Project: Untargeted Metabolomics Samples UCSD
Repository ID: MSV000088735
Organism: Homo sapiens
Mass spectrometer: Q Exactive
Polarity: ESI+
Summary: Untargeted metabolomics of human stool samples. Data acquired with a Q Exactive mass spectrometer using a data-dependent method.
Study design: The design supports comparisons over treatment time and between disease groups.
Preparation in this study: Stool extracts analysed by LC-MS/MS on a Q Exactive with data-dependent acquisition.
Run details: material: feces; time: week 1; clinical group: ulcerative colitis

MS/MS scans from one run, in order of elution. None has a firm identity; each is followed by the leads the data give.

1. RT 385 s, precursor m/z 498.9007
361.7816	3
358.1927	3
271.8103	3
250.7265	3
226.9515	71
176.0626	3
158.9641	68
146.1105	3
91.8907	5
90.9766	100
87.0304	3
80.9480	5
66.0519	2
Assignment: Probably not a sample metabolite as such: salt cluster ion, C7H3O10F6Na6+. Confidence 0.96.

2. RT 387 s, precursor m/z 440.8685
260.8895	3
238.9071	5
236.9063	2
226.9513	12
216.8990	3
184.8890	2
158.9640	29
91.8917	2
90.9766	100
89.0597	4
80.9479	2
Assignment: Reads as inorganic or metal-containing ion. Confidence 0.80.

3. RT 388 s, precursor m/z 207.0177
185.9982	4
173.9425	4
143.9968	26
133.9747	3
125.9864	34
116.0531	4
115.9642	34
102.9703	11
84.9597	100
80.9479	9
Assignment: Reads as inorganic or metal-containing ion. Confidence 0.80.

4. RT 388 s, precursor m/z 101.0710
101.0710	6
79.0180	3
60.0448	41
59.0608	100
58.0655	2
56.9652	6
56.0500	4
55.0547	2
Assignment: Ion formula probably C4H9N2O+. Confidence 0.88.
Fragment ions: 59.0608 C2H7N2+ | 60.0448 C2H6NO+ | 101.0710 C4H9N2O+ (precursor)

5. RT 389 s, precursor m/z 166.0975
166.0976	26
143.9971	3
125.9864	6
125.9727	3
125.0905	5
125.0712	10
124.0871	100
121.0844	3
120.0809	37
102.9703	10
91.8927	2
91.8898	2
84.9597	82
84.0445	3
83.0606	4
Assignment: Ion C8H12N3O+, likely [M+H]+ of C8H11N3O; structure open.

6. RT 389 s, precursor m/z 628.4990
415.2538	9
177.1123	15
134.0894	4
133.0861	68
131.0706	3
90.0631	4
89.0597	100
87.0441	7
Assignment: Tentatively CCCCCCCCCCCCCCOCCOCCOCCOCCOCCOCCOCCOCCOCCO or a related isomer (C32H66O10, [M+NH4]+). Likely class: Organooxygen compounds. Confidence 0.65.
Fragment ions: 87.0441 C4H7O2+ | 89.0597 C4H9O2+ | 133.0861 C6H13O3+ | 177.1123 C8H17O4+ | 415.2538 C18H39O10+
Chance of each structure for C32H66O10 [M+NH4]+: CCCCCCCCCCCCCCOCCOCCOCCOCCOCCOCCOCCOCCOCCO (65%) | other (35%)

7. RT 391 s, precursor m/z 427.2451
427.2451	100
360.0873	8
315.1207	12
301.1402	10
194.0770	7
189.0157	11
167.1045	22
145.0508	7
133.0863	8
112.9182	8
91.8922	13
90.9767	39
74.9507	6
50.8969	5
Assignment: Ion formula probably C24H36NaO5+. This scan alone may not settle the call.

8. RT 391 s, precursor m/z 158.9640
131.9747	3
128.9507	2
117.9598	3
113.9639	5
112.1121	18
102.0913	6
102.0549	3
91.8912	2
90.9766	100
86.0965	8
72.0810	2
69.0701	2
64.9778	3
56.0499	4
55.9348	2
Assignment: Reads as inorganic or metal-containing ion. This scan alone may not settle the call. Confidence 0.78.

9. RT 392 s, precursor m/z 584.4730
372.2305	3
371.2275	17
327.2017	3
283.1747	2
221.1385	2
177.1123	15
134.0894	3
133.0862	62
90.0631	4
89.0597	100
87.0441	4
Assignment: Tentatively CCCCCCCCCCCCCCOCCOCCOCCOCCOCCOCCOCCOCCO or a related isomer (C30H62O9, [M+NH4]+). Likely class: Organooxygen compounds. Confidence 0.60.
Fragment ions: 87.0441 C4H7O2+ | 89.0597 C4H9O2+ | 133.0862 C6H13O3+ | 177.1123 C8H17O4+ | 371.2275 C16H35O9+
Chance of each structure for C30H62O9 [M+NH4]+: CCCCCCCCCCCCCCOCCOCCOCCOCCOCCOCCOCCOCCO (60%) | other (40%)

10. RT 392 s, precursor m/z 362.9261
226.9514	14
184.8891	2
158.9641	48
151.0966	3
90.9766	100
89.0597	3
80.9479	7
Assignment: Probably not a sample metabolite as such: salt cluster ion, C5H5O10Na6+. Confidence 0.94.

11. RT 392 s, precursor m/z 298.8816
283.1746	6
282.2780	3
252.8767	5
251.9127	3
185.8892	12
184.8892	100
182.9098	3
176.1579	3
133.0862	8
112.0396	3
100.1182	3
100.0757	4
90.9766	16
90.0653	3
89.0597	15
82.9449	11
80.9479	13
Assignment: Reads as inorganic or metal-containing ion. Confidence 0.80.

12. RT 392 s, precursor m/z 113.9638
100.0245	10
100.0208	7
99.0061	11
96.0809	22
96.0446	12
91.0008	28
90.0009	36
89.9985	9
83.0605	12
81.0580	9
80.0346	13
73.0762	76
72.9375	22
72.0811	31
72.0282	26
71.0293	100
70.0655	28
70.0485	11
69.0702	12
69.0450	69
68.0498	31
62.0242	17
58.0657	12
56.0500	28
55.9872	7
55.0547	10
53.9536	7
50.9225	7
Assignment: Unknown.

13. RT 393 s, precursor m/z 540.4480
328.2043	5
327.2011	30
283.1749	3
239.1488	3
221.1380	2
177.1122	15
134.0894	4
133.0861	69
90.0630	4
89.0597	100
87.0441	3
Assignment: Tentatively CCCCCCCCCCCCCCOCCOCCOCCOCCOCCOCCOCCO or a related isomer (C28H58O8, [M+NH4]+). Likely class: Organooxygen compounds. Confidence 0.60.
Fragment ions: 327.2011 C14H31O8+
Chance of each structure for C28H58O8 [M+NH4]+: CCCCCCCCCCCCCCOCCOCCOCCOCCOCCOCCOCCO (60%) | other (40%)

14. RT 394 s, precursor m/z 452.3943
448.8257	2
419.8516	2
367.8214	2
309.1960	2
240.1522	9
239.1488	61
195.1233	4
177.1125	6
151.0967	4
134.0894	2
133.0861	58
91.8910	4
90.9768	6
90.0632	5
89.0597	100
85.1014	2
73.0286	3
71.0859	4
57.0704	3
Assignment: [M+NH4]+ of C24H50O6; probably CCCCCCCCCCCCCCOCCOCCOCCOCCOCCO or a near isomer. Confidence 0.73.
Fragment ions: 151.0967 C6H15O4+ | 239.1488 C10H23O6+
Chance of each structure for C24H50O6 [M+NH4]+: CCCCCCCCCCCCCCOCCOCCOCCOCCOCCO (73%) | other (27%)

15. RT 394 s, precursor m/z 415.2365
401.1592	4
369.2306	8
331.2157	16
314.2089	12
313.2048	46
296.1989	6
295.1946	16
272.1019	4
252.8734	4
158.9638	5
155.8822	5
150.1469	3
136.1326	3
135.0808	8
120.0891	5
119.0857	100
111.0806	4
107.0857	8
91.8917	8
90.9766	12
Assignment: By mass alone: 135.0808 C9H11O+, 119.0857 C9H11+, 107.0857 C8H11+.

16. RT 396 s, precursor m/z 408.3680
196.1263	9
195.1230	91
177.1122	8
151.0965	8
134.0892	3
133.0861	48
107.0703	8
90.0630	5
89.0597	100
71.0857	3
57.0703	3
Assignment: Tentatively 2-[2-[2-(2-tetradecoxyethoxy)ethoxy]ethoxy]ethanol, CCCCCCCCCCCCCCOCCOCCOCCOCCO or a related isomer (C22H46O5, [M+NH4]+). Confidence 0.64.
Fragment ions: 107.0703 C4H11O3+ | 151.0965 C6H15O4+ | 195.1230 C8H19O5+
Chance of each structure for C22H46O5 [M+NH4]+: 2-[2-[2-(2-tetradecoxyethoxy)ethoxy]ethoxy]ethanol, CCCCCCCCCCCCCCOCCOCCOCCOCCO (64%) | other (36%)

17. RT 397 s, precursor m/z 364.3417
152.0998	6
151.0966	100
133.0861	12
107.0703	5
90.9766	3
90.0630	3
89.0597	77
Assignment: Tentatively 2-[2-(2-tetradecoxyethoxy)ethoxy]ethanol, CCCCCCCCCCCCCCOCCOCCOCCO or a related isomer (C20H42O4, [M+NH4]+). Confidence 0.59.
Fragment ions: 107.0703 C4H11O3+ | 151.0966 C6H15O4+
Chance of each structure for C20H42O4 [M+NH4]+: 2-[2-(2-tetradecoxyethoxy)ethoxy]ethanol, CCCCCCCCCCCCCCOCCOCCOCCO (59%) | other (41%)

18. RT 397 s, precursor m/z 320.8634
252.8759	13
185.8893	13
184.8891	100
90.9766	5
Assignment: Reads as inorganic or metal-containing ion. Confidence 0.80.

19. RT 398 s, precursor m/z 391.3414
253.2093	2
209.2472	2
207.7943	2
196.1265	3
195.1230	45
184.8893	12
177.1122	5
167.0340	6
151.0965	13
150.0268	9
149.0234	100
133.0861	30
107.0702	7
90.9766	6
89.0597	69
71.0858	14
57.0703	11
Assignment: The ion is C22H47O5+. Likely class: Organooxygen compounds. Confidence 0.98.
Fragment ions: 57.0703 C4H9+ | 71.0858 C5H11+ | 107.0702 C4H11O3+ | 151.0965 C6H15O4+ | 195.1230 C8H19O5+
